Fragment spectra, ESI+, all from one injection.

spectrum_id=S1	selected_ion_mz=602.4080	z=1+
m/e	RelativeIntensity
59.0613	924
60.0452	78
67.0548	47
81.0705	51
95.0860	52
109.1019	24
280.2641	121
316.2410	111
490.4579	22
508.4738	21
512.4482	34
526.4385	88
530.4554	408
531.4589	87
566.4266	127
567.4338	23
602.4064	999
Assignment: Low-mass fragments fit 95.0860 C7H11+, 81.0705 C6H9+, 67.0548 C5H7+, 60.0452 C2H6NO+, 59.0613 C2H7N2+. RT 8.0 min.

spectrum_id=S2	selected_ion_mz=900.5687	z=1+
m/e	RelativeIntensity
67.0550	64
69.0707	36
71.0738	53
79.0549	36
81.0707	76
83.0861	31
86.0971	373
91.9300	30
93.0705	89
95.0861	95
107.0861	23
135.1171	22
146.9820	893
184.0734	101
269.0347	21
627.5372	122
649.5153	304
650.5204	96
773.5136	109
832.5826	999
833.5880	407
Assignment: Ion formula probably C49H84NNaO10P+. Another ion of the same compound would help confirm this. RT 8.0 min.
Annotated peaks: 67.0550 C5H7+ | 81.0707 C6H9+ | 86.0971 C5H12N+ | 93.0705 C7H9+ | 95.0861 C7H11+ | 146.9820 C2H5NaO4P+

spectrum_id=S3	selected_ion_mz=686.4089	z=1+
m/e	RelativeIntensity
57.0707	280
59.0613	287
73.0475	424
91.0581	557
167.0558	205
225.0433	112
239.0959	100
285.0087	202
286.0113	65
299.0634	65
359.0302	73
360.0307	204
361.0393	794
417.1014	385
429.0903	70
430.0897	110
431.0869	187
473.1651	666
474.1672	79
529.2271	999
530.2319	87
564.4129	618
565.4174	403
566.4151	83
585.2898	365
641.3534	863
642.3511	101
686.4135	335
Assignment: Losses from the precursor: C2H7N to 641.3534. Low-mass fragments fit 59.0613 C2H7N2+, 57.0707 C4H9+. RT 8.0 min.

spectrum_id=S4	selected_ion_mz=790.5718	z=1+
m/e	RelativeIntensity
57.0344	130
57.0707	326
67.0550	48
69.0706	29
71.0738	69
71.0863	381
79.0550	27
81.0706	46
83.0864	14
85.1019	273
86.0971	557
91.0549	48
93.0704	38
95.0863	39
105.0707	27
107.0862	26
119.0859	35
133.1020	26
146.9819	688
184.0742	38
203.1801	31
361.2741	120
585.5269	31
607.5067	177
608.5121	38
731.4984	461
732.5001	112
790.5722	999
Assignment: Tentatively the lipid PC O-36:4 (C44H82NO7P, [M+Na]+). RT 8.1 min.
Annotated peaks: 57.0344 C3H5O+ | 57.0707 C4H9+ | 67.0550 C5H7+ | 69.0706 C5H9+ | 71.0863 C5H11+ | 81.0706 C6H9+ | 85.1019 C6H13+ | 86.0971 C5H12N+ | 91.0549 C7H7+ | 93.0704 C7H9+ | 95.0863 C7H11+ | 119.0859 C9H11+ | 146.9819 C2H5NaO4P+ | 203.1801 C15H23+ | 731.4984 C41H73NaO7P+ (loss of C3H9N) | 790.5722 precursor

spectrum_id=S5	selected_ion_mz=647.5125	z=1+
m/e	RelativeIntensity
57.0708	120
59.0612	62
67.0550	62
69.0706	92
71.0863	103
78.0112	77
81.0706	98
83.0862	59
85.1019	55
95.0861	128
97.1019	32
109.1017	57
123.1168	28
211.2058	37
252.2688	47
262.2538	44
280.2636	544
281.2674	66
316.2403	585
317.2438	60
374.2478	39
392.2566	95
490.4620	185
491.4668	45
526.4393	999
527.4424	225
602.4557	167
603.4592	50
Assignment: Losses from the precursor: C2H7N to 602.4557. Low-mass fragments fit 109.1017 C8H13+, 95.0861 C7H11+, 85.1019 C6H13+, 83.0862 C6H11+, 81.0706 C6H9+, 71.0863 C5H11+, 69.0706 C5H9+, 67.0550 C5H7+, 59.0612 C2H7N2+, 57.0708 C4H9+. Formula candidates: C35H72N2O6P+, score 0.20. RT 8.1 min.

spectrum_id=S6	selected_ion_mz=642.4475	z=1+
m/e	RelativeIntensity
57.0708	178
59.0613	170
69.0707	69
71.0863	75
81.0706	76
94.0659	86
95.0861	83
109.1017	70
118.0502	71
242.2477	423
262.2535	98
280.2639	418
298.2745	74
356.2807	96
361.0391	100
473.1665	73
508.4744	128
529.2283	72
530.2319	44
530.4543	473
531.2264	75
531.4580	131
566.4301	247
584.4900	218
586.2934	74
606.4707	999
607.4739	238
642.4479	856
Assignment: Losses from the precursor: HCl to 606.4707. Low-mass fragments fit 118.0502 C4H8NO3+, 109.1017 C8H13+, 95.0861 C7H11+, 94.0659 C6H8N+, 81.0706 C6H9+, 71.0863 C5H11+, 69.0707 C5H9+, 59.0613 C2H7N2+, 57.0708 C4H9+. RT 8.1 min.

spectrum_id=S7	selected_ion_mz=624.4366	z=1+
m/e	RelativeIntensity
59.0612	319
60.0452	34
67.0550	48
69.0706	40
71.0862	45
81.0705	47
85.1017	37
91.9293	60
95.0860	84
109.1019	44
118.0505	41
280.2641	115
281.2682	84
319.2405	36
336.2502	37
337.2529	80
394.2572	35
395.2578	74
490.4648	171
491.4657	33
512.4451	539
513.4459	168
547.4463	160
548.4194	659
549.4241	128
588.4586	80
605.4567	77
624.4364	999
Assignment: Ion formula probably C34H64ClNNaO5+. RT 8.1 min.
Annotated peaks: 60.0452 C2H6NO+ | 67.0550 C5H7+ | 69.0706 C5H9+ | 71.0862 C5H11+ | 81.0705 C6H9+ | 85.1017 C6H13+ | 95.0860 C7H11+ | 109.1019 C8H13+ | 118.0505 C4H8NO3+ | 336.2502 C18H35NNaO3+ | 394.2572 C20H37NNaO5+ | 395.2578 C20H40ClO5+ | 548.4194 C32H60ClNNaO2+ (loss of C2H4O3) | 588.4586 C34H63NNaO5+ (loss of HCl) | 624.4364 precursor

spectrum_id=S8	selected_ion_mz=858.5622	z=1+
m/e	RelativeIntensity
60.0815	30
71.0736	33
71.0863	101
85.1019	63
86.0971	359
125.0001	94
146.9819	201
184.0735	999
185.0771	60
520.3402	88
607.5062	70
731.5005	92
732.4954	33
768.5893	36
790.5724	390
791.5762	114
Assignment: Low-mass fragments fit 86.0971 C5H12N+, 85.1019 C6H13+, 71.0863 C5H11+. RT 8.1 min.

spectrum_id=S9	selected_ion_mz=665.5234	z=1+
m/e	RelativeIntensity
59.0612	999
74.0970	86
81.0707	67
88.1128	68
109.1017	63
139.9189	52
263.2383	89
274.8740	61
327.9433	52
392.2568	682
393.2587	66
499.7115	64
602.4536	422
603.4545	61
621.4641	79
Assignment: Low-mass fragments fit 109.1017 C8H13+, 88.1128 C5H14N+, 81.0707 C6H9+, 74.0970 C4H12N+, 59.0612 C2H7N2+. Formula candidates: C35H74N2O7P+, score 0.36. RT 8.1 min.

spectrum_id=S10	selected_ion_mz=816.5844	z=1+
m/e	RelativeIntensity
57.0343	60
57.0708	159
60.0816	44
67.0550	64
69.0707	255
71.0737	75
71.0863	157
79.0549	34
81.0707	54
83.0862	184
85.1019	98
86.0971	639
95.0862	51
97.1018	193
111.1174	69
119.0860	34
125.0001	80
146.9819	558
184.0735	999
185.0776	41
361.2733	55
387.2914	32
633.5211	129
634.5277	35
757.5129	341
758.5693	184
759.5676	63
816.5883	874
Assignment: Ion formula probably C46H84NNaO7P+. Class: Glycerophospholipids. RT 8.1 min.
Annotated peaks: 57.0343 C3H5O+ | 57.0708 C4H9+ | 60.0816 C3H10N+ | 67.0550 C5H7+ | 69.0707 C5H9+ | 71.0863 C5H11+ | 81.0707 C6H9+ | 83.0862 C6H11+ | 85.1019 C6H13+ | 86.0971 C5H12N+ | 95.0862 C7H11+ | 97.1018 C7H13+ | 111.1174 C8H15+ | 146.9819 C2H5NaO4P+ | 757.5129 C43H75NaO7P+ (loss of C3H9N) | 758.5693 C46H79O6P+• | 816.5883 precursor

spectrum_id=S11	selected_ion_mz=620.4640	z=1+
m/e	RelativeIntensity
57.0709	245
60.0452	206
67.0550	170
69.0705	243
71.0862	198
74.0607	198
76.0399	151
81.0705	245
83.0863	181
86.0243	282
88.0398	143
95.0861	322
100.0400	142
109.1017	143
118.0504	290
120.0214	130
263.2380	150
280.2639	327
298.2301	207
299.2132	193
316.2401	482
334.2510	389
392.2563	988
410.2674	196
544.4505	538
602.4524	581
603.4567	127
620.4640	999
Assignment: Formula candidates: C35H62N3O6+, score 0.69. If right, neutral C35H61N3O6, [M+H]+. Under C35H62N3O6+: fragment formulas: 602.4524 C35H60N3O5+, 544.4505 C33H58N3O3+, 410.2674 C21H36N3O5+, 392.2563 C21H34N3O4+, 334.2510 C19H32N3O2+, 316.2401 C19H30N3O+, 299.2132 C19H27N2O+, 298.2301 C19H28N3+, 280.2639 C18H34NO+, 263.2380 C18H31O+, 118.0504 C4H8NO3+, 109.1017 C8H13+, 100.0400 C4H6NO2+, 95.0861 C7H11+, 88.0398 C3H6NO2+, 86.0243 C3H4NO2+, 83.0863 C6H11+, 81.0705 C6H9+, 76.0399 C2H6NO2+, 74.0607 C3H8NO+, 71.0862 C5H11+, 69.0705 C5H9+, 67.0550 C5H7+, 60.0452 C2H6NO+, 57.0709 C4H9+. RT 8.2 min.

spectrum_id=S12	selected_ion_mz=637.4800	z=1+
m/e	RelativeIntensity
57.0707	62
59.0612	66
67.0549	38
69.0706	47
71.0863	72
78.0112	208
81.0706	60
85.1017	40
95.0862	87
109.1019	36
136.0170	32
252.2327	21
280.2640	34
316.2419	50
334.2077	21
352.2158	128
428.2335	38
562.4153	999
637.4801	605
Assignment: Composition C39H66NaO5+; not identified further. Another ion of the same compound would help confirm this. RT 8.2 min.

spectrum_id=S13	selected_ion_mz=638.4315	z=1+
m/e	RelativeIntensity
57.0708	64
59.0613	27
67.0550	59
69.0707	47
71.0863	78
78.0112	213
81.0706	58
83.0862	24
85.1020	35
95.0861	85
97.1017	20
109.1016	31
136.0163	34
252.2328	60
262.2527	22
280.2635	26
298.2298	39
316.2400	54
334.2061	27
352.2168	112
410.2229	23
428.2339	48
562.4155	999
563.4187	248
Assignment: Low-mass fragments fit 95.0861 C7H11+, 81.0706 C6H9+, 71.0863 C5H11+, 67.0550 C5H7+, 57.0708 C4H9+. RT 8.2 min.

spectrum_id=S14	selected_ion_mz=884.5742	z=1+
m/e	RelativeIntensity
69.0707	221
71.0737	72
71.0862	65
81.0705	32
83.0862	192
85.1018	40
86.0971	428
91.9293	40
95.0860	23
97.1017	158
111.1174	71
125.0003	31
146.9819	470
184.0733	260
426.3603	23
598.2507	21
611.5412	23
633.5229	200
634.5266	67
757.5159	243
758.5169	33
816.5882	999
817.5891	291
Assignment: Low-mass fragments fit 111.1174 C8H15+, 97.1017 C7H13+, 86.0971 C5H12N+, 83.0862 C6H11+, 71.0862 C5H11+, 69.0707 C5H9+. RT 8.2 min.

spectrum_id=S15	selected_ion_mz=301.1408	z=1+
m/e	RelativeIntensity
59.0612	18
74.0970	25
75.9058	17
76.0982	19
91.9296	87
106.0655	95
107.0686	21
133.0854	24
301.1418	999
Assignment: Low-mass fragments fit 106.0655 C7H8N+, 74.0970 C4H12N+, 59.0612 C2H7N2+. RT 8.2 min.

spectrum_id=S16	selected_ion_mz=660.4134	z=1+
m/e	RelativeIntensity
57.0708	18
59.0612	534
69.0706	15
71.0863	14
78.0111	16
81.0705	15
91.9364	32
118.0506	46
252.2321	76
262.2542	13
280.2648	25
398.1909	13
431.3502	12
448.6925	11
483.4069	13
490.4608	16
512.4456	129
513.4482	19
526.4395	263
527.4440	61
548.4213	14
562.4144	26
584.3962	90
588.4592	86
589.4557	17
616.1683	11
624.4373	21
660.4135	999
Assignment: Low-mass fragments fit 118.0506 C4H8NO3+, 59.0612 C2H7N2+. RT 8.2 min.

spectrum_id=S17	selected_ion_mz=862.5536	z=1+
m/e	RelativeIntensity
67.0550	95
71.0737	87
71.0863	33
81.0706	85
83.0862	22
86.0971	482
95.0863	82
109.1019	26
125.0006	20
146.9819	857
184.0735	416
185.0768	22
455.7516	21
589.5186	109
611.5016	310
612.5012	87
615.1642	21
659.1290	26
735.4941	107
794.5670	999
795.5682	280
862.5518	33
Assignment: Low-mass fragments fit 95.0863 C7H11+, 86.0971 C5H12N+, 81.0706 C6H9+, 67.0550 C5H7+. RT 8.2 min.

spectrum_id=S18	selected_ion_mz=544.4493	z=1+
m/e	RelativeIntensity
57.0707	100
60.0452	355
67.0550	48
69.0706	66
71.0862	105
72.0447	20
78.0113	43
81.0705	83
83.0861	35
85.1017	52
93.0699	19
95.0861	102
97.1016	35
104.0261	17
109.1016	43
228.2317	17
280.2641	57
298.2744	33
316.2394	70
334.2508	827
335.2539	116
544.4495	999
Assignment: Formula candidates: C31H63NO4P+, score 0.77. If right, neutral C31H62NO4P, [M+H]+. Under C31H63NO4P+: assigned ions: 334.2508 C17H37NO3P+, 280.2641 C18H34NO+, 109.1016 C8H13+, 97.1016 C7H13+, 95.0861 C7H11+, 85.1017 C6H13+, 83.0861 C6H11+, 81.0705 C6H9+, 71.0862 C5H11+, 69.0706 C5H9+, 67.0550 C5H7+, 60.0452 C2H6NO+, 57.0707 C4H9+. RT 8.3 min.

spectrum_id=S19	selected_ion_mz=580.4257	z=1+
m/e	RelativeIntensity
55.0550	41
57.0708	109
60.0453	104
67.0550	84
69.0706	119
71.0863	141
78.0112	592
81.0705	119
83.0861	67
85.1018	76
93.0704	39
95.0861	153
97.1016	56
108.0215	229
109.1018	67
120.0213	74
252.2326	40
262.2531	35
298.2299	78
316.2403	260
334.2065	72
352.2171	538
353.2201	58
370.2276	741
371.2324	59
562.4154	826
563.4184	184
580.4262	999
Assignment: Losses from the precursor: H2O to 562.4154. Low-mass fragments fit 109.1018 C8H13+, 97.1016 C7H13+, 95.0861 C7H11+, 85.1018 C6H13+, 83.0861 C6H11+, 81.0705 C6H9+, 71.0863 C5H11+, 69.0706 C5H9+, 67.0550 C5H7+, 60.0453 C2H6NO+, 57.0708 C4H9+. RT 8.3 min.

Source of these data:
Organism: Homo sapiens
Preparation in this study: Plasma lipids extracted with chloroform/methanol (2:1); Ultimate 3000 LC with X-select CSH C18 column, Q-Exactive in data-dependent mode, ESI+ and ESI-; pooled plasma QC.
Material: plasma
Extract: chloroform/methanol (2:1)
Data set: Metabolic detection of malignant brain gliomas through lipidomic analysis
